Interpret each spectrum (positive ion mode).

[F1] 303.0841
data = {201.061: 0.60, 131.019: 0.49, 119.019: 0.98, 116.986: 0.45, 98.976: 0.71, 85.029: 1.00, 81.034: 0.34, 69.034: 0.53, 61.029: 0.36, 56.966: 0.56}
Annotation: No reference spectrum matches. No formula scored well. Energy setting: 27.5.

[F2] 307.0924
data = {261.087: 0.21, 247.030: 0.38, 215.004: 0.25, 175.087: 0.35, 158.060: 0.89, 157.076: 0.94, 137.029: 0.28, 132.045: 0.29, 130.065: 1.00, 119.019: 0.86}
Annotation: Ion formula probably C14H15N2O6+. Energy setting: 27.5.
Peaks: m/z 130.065 C9H8N+; m/z 132.045 C8H6NO+; m/z 157.076 C10H9N2+; m/z 158.060 C10H8NO+; m/z 175.087 C10H11N2O+; m/z 261.087 C13H13N2O4+
Candidates for C14H14N2O6 [M+H]+, with the chance of each: O=C(O)C(CC(O)(Cc1c[nH]c2ccccc12)C(=O)O)=NO: 17%; O=C(O)CC(=O)NC(C(=O)O)C(O)c1c[nH]c2ccccc12 (in silico): 8%; none of these: 75%

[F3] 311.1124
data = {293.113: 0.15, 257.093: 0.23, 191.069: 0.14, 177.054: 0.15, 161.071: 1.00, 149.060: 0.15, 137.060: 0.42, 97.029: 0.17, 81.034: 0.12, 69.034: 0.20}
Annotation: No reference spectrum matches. No formula scored well. Losses from the precursor: C6H10O5 to 149.060. Low-mass fragments fit 137.060 C8H9O2+, 97.029 C5H5O2+. Energy setting: 27.5.

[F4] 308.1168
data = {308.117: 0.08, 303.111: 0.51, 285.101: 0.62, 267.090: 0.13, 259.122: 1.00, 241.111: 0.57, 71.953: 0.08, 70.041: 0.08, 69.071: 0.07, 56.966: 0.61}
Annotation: Probably not a sample metabolite as such: calcium adduct ion, CaC14H22NO4+. Energy setting: 27.5.

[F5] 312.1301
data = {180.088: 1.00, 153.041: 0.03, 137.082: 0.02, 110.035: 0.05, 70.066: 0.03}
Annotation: Likely N2,N2-Dimethylguanosine, CN(C)c1nc2c(ncn2C2OC(CO)C(O)C2O)c(=O)[nH]1 (C12H17N5O5, [M+H]+). Energy setting: 27.5.
Peaks: m/z 110.035 C4H4N3O+; m/z 180.088 C7H10N5O+ from *n1cnc2c(=O)[nH]c(N(C)C)nc21
Candidates for C12H17N5O5 [M+H]+, with the chance of each: N2,N2-Dimethylguanosine, CN(C)c1nc2c(ncn2C2OC(CO)C(O)C2O)c(=O)[nH]1: 86%; none of these: 14%

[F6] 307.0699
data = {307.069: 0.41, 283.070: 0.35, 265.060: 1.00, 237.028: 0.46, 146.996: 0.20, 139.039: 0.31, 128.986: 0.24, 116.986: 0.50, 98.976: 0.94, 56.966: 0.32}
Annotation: Probably not a sample metabolite as such: calcium adduct ion, CaC10H19O8+. Energy setting: 27.5.

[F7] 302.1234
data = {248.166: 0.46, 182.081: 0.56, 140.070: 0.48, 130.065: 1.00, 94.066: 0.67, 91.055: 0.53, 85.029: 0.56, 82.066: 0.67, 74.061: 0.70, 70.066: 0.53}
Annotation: Ion formula probably C13H20NO7+. Energy setting: 27.5.
Peaks: m/z 70.066 C4H8N+; m/z 74.061 C3H8NO+; m/z 82.066 C5H8N+; m/z 85.029 C4H5O2+; m/z 91.055 C7H7+; m/z 94.066 C6H8N+; m/z 130.065 C9H8N+; m/z 140.070 C7H10NO2+; m/z 182.081 C9H12NO3+

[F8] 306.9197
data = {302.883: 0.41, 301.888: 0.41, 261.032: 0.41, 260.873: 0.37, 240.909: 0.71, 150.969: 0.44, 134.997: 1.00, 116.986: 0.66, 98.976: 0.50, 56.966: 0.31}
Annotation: Likely inorganic or metal-containing ion. Energy setting: 27.5.

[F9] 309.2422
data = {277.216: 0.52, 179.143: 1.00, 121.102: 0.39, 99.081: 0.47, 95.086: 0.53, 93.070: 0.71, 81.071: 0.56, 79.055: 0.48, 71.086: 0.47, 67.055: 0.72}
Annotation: Tentatively the lipid FA 18:3;O methyl ester (C19H32O3, [M+H]+). Energy setting: 27.5.
Peaks: m/z 67.055 C5H7+; m/z 71.086 C5H11+; m/z 79.055 C6H7+; m/z 81.071 C6H9+; m/z 93.070 C7H9+; m/z 95.086 C7H11+; m/z 99.081 C6H11O+; m/z 121.102 C9H13+; m/z 179.143 C12H19O+; m/z 277.216 C18H29O2+

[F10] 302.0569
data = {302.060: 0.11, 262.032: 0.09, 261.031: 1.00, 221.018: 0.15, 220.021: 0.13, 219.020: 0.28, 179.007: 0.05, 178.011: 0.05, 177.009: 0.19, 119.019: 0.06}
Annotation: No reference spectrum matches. No formula scored well. Energy setting: 27.5.

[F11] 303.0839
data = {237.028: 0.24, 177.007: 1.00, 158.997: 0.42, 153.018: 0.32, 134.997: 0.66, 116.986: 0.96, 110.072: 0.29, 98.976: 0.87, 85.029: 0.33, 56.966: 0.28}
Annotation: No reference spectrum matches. No formula scored well. Low-mass fragments fit 110.072 C5H8N3+. Energy setting: 27.5.

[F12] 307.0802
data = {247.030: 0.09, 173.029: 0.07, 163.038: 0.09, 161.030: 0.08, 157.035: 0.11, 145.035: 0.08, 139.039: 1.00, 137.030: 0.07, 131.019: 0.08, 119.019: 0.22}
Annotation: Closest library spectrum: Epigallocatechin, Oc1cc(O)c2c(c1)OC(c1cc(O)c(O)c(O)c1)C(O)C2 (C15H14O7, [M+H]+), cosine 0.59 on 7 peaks; too weak to name it. No formula scored well. Low-mass fragments fit 139.039 C7H7O3+. Energy setting: 27.5.

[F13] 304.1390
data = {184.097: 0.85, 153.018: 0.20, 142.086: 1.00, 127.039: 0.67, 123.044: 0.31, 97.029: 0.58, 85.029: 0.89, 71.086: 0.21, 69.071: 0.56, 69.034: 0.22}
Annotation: Likely formula C13H21NO7 ([M+H]+, ion C13H22NO7+). Energy setting: 27.5.
Peaks: m/z 69.034 C4H5O+; m/z 69.071 C5H9+; m/z 71.086 C5H11+; m/z 85.029 C4H5O2+; m/z 97.029 C5H5O2+; m/z 123.044 C7H7O2+; m/z 127.039 C6H7O3+; m/z 142.086 C7H12NO2+; m/z 153.018 C7H5O4+; m/z 184.097 C9H14NO3+

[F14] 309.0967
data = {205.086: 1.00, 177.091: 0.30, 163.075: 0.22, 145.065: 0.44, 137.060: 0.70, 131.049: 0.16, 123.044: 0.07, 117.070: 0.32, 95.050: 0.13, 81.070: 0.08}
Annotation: Likely formula C15H16O7 ([M+H]+, ion C15H17O7+). Energy setting: 27.5.
Peaks: m/z 81.070 C6H9+; m/z 95.050 C6H7O+; m/z 117.070 C9H9+; m/z 123.044 C7H7O2+; m/z 131.049 C9H7O+; m/z 137.060 C8H9O2+; m/z 145.065 C10H9O+; m/z 163.075 C10H11O2+; m/z 177.091 C11H13O2+; m/z 205.086 C12H13O3+

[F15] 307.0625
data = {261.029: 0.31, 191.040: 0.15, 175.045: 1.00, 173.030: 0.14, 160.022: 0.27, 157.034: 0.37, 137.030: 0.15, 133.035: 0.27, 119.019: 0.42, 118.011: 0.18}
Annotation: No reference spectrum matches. No formula scored well. Energy setting: 27.5.

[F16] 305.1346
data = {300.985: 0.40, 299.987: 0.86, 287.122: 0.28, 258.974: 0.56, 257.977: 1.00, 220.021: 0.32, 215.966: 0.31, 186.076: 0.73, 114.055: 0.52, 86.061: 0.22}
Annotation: Ion formula probably C12H21N2O7+. Some main peaks are unassigned, so the spectrum may be mixed. Energy setting: 27.5.

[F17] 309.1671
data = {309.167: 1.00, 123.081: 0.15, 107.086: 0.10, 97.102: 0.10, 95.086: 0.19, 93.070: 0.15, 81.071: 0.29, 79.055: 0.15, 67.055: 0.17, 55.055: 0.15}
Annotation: Ion formula probably C15H26NaO5+. Energy setting: 27.5.
Peaks: m/z 55.055 C4H7+; m/z 67.055 C5H7+; m/z 79.055 C6H7+; m/z 81.071 C6H9+; m/z 93.070 C7H9+; m/z 95.086 C7H11+; m/z 97.102 C7H13+; m/z 107.086 C8H11+; m/z 123.081 C8H11O+; m/z 309.167 C15H26NaO5+ (precursor)

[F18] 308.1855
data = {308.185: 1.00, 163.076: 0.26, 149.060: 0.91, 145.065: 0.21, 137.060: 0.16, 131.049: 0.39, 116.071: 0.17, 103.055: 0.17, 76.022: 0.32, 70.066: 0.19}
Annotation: Likely formula C17H25NO4 ([M+H]+, ion C17H26NO4+). Energy setting: 27.5.
Peaks: m/z 70.066 C4H8N+; m/z 103.055 C8H7+; m/z 116.071 C5H10NO2+; m/z 131.049 C9H7O+; m/z 137.060 C8H9O2+; m/z 145.065 C10H9O+; m/z 149.060 C9H9O2+; m/z 163.076 C10H11O2+; m/z 308.185 C17H26NO4+ (precursor)
Candidates for C17H25NO4 [M+H]+, with the chance of each: O=C(O)CCCCCCCC1NCCc2cc(O)c(O)cc21: 43%; NCC1OC(C2CCCOCCC2)Cc2c1ccc(O)c2O: 6%; CCC1CCCC(C2Cc3c(ccc(O)c3O)C(CN)O2)O1: 5%; NCC1OC(C2CCCC(CO)C2)Cc2c1ccc(O)c2O: 4%; none of these: 42%

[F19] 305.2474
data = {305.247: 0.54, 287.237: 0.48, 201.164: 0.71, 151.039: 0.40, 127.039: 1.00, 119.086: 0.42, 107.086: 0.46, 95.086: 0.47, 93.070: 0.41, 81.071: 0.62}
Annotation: Ion formula C20H33O2+; adduct and structure open. Energy setting: 27.5.
Peaks: m/z 81.071 C6H9+; m/z 93.070 C7H9+; m/z 95.086 C7H11+; m/z 107.086 C8H11+; m/z 119.086 C9H11+; m/z 201.164 C15H21+; m/z 287.237 C20H31O+; m/z 305.247 C20H33O2+ (precursor)

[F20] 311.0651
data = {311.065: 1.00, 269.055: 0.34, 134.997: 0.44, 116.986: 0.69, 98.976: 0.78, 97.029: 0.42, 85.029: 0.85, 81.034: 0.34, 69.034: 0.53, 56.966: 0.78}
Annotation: Probably not a sample metabolite as such: calcium adduct ion, CaC9H19O9+. Energy setting: 27.5.

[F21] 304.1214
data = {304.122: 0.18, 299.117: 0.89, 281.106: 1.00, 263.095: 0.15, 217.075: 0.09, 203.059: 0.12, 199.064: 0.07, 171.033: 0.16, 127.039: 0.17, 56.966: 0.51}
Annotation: Probably not a sample metabolite as such: calcium adduct ion, CaC15H22NO3+. Energy setting: 27.5.

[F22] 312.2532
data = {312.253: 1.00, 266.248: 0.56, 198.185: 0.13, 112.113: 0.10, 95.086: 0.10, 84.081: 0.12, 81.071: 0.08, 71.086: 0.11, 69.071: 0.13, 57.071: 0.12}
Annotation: Likely formula C18H33NO3 ([M+H]+, ion C18H34NO3+). Energy setting: 27.5.
Peaks: m/z 57.071 C4H9+; m/z 69.071 C5H9+; m/z 71.086 C5H11+; m/z 81.071 C6H9+; m/z 84.081 C5H10N+; m/z 95.086 C7H11+; m/z 112.113 C7H14N+; m/z 198.185 C12H24NO+; m/z 266.248 C17H32NO+; m/z 312.253 C18H34NO3+ (precursor)

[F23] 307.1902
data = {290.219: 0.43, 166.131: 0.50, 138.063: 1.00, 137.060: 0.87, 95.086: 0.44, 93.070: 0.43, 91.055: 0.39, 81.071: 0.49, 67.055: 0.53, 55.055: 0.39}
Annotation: Likely formula C18H26O4 ([M+H]+, ion C18H27O4+). Energy setting: 27.5.
Peaks: m/z 55.055 C4H7+; m/z 67.055 C5H7+; m/z 81.071 C6H9+; m/z 91.055 C7H7+; m/z 93.070 C7H9+; m/z 95.086 C7H11+; m/z 137.060 C8H9O2+

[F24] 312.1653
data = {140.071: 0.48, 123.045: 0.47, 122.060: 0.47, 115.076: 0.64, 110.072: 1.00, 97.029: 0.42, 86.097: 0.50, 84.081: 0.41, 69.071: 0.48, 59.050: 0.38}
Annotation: Ion formula probably C12H26NO8+. This spectrum alone may not be enough to confirm it. Energy setting: 27.5.
Peaks: m/z 59.050 C3H7O+; m/z 69.071 C5H9+; m/z 97.029 C5H5O2+; m/z 115.076 C6H11O2+; m/z 123.045 C7H7O2+

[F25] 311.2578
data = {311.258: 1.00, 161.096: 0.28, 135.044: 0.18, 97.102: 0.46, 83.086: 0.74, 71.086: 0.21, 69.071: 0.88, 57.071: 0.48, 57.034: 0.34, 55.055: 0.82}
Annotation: Tentatively the lipid MG 16:1 (C19H36O4, [M+H-H2O]+). Energy setting: 27.5.
Peaks: m/z 55.055 C4H7+; m/z 57.034 C3H5O+; m/z 57.071 C4H9+; m/z 69.071 C5H9+; m/z 71.086 C5H11+; m/z 83.086 C6H11+; m/z 97.102 C7H13+; m/z 161.096 C11H13O+; m/z 311.258 C19H35O3+ (precursor)

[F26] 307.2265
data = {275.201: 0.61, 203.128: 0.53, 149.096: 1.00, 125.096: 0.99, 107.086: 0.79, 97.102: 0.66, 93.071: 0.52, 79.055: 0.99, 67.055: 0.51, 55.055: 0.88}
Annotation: Tentatively the lipid FA 18:4;O methyl ester (C19H30O3, [M+H]+). Energy setting: 27.5.
Peaks: m/z 55.055 C4H7+; m/z 67.055 C5H7+; m/z 79.055 C6H7+; m/z 93.071 C7H9+; m/z 97.102 C7H13+; m/z 107.086 C8H11+; m/z 125.096 C8H13O+; m/z 149.096 C10H13O+; m/z 275.201 C18H27O2+

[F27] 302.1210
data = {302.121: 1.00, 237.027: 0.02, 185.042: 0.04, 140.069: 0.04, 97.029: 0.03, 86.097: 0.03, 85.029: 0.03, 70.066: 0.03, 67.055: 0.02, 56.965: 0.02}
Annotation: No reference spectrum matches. No formula scored well. Losses from the precursor: C6H10O5 to 140.069. Low-mass fragments fit 97.029 C5H5O2+, 86.097 C5H12N+, 85.029 C4H5O2+. Energy setting: 27.5.

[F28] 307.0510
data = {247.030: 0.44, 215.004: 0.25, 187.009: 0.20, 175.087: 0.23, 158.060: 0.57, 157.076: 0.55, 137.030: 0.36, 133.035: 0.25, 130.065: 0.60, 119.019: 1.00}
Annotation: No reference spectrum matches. No formula scored well. Losses from the precursor: C2H4O2 to 247.030. Low-mass fragments fit 157.076 C10H9N2+, 130.065 C9H8N+. Energy setting: 27.5.

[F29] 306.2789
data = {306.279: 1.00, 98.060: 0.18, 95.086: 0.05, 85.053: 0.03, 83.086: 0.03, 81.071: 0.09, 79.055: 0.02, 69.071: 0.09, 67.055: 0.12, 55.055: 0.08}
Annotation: Likely formula C20H35NO ([M+H]+, ion C20H36NO+). Energy setting: 27.5.
Peaks: m/z 55.055 C4H7+; m/z 67.055 C5H7+; m/z 69.071 C5H9+; m/z 79.055 C6H7+; m/z 81.071 C6H9+; m/z 83.086 C6H11+; m/z 95.086 C7H11+; m/z 98.060 C5H8NO+; m/z 306.279 C20H36NO+ (precursor)
Candidates for C20H35NO [M+H]+, with the chance of each: 2-[(8Z,11Z)-heptadeca-8,11-dienyl]-4,5-dihydro-1,3-oxazole, CCCCCC=CCC=CCCCCCCCC1=NCCO1: 49%; none of these: 51%

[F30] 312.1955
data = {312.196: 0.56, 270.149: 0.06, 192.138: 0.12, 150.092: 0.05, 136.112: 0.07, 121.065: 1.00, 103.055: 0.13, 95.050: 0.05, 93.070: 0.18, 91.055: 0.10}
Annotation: Likely formula C20H25NO2 ([M+H]+, ion C20H26NO2+). Energy setting: 27.5.
Peaks: m/z 91.055 C7H7+; m/z 93.070 C7H9+; m/z 95.050 C6H7O+; m/z 103.055 C8H7+; m/z 121.065 C8H9O+; m/z 136.112 C9H14N+; m/z 150.092 C9H12NO+; m/z 192.138 C12H18NO+; m/z 270.149 C17H20NO2+; m/z 312.196 C20H26NO2+ (precursor)

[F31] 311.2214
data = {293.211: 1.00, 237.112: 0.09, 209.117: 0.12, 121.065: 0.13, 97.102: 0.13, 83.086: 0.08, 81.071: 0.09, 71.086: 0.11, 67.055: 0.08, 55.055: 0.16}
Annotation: Likely formula C18H30O4 ([M+H]+, ion C18H31O4+). Energy setting: 27.5.
Peaks: m/z 55.055 C4H7+; m/z 67.055 C5H7+; m/z 71.086 C5H11+; m/z 81.071 C6H9+; m/z 83.086 C6H11+; m/z 97.102 C7H13+; m/z 121.065 C8H9O+; m/z 209.117 C12H17O3+; m/z 293.211 C18H29O3+

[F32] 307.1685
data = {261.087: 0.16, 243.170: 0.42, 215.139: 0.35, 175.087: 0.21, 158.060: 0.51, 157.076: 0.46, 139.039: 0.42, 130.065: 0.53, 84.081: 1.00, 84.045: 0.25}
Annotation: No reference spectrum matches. No formula scored well. Low-mass fragments fit 157.076 C10H9N2+, 130.065 C9H8N+. Energy setting: 27.5.

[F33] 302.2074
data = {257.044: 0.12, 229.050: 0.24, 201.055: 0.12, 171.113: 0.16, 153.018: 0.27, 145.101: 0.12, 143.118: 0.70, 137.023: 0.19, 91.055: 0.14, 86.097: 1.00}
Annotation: Ion formula probably C14H28N3O4+. This spectrum alone may not be enough to confirm it. Energy setting: 27.5.
Peaks: m/z 86.097 C5H12N+; m/z 91.055 C7H7+; m/z 137.023 C7H5O3+; m/z 143.118 C7H15N2O+; m/z 145.101 C11H13+; m/z 153.018 C7H5O4+; m/z 171.113 C8H15N2O2+

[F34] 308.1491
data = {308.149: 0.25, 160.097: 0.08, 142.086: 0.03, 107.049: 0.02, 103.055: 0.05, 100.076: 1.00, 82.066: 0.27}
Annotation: Likely formula C16H21NO5 ([M+H]+, ion C16H22NO5+). Energy setting: 27.5.
Peaks: m/z 82.066 C5H8N+; m/z 100.076 C5H10NO+; m/z 103.055 C8H7+; m/z 160.097 C7H14NO3+; m/z 308.149 C16H22NO5+ (precursor)

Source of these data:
Source given for the study: Indigofera bungeana
Instrument: Q Exactive
Data set: Reference metabolome of Indigofera bungeana, several tissues, redundant spectra removed
